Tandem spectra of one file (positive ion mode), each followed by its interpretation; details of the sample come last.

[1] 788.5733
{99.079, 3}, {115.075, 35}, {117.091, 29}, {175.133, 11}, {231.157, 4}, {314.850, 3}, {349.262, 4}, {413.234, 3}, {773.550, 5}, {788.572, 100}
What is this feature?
No annotation. Retention time: 357 s.

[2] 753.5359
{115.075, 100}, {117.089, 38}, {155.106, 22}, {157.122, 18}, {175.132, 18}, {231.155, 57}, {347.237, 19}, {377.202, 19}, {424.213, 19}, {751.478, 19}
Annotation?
Low-mass fragments fit 157.122 C9H17O2+. Retention time: 358 s.

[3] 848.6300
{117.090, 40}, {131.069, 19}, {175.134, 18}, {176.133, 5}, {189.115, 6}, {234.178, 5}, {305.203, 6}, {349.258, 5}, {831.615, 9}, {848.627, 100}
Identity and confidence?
Tentatively CC(O)COC(C)COC(C)COC(C)COC(C)COC(C)COC(C)COC(C)COC(C)COC(C)COC(C)COC(C)COC(C)COC(C)CO (C42H86O15, [M+NH4]+). A better scan would help confirm this. Confidence 0.65. Retention time: 360 s.
Annotated peaks: 848.627 = C42H90NO15+ (precursor) | 349.258 = C18H37O6+ | 189.115 = C12H15NO+• | 175.134 = C9H19O3+ | 117.090 = C6H13O2+
Structure candidates for C42H86O15 [M+NH4]+, most likely first: CC(O)COC(C)COC(C)COC(C)COC(C)COC(C)COC(C)COC(C)COC(C)COC(C)COC(C)COC(C)COC(C)COC(C)CO 65% | none of these 35%

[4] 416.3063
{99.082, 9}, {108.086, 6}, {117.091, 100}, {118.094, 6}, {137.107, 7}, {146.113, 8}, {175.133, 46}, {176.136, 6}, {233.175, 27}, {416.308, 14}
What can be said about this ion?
Low-mass fragments fit 137.107 C8H13N2+, 117.091 C6H13O2+. Retention time: 362 s.

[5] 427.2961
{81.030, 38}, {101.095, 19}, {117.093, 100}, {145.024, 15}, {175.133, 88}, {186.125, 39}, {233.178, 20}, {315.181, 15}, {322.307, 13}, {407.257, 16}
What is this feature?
Unknown. Retention time: 365 s.

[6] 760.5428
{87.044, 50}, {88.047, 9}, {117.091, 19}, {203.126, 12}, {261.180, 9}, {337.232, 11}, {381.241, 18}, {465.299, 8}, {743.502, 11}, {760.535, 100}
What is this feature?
Low-mass fragments fit 117.091 C6H13O2+, 87.044 C4H7O2+. Retention time: 367 s.

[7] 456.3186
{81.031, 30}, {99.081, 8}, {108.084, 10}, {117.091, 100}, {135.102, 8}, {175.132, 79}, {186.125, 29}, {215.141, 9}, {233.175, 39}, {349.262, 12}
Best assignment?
C21H46NO9+; most likely C21H42O9 as [M+NH4]+. No structure assigned. Confidence 0.77. Retention time: 379 s.
Annotated peaks: 233.175 = C12H25O4+ | 175.132 = C9H19O3+ | 135.102 = C6H15O3+ | 117.091 = C6H13O2+ | 99.081 = C6H11O+

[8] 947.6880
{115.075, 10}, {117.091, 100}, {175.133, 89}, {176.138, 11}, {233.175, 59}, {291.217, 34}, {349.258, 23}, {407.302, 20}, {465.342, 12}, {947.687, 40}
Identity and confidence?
[M+H]+ of C48H98O17, probably CC(O)COC(C)COC(C)COC(C)COC(C)COC(C)COC(C)COC(C)COC(C)COC(C)COC(C)COC(C)COC(C)COC(C)COC(C)COC(C)CO. Confidence 0.73. Retention time: 393 s.
Annotated peaks: 947.687 = C48H99O17+ (precursor) | 465.342 = C24H49O8+ | 407.302 = C21H43O7+ | 349.258 = C18H37O6+ | 291.217 = C15H31O5+ | 233.175 = C12H25O4+ | 175.133 = C9H19O3+ | 117.091 = C6H13O2+ | 115.075 = C6H11O2+
Structure candidates for C48H98O17 [M+H]+, most likely first: CC(O)COC(C)COC(C)COC(C)COC(C)COC(C)COC(C)COC(C)COC(C)COC(C)COC(C)COC(C)COC(C)COC(C)COC(C)COC(C)CO 73% | none of these 27%

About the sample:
Instrument: maXis
Study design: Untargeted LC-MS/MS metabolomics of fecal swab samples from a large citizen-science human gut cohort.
Sample metadata: run type: blank
Data set: AmericanGut3K dataset
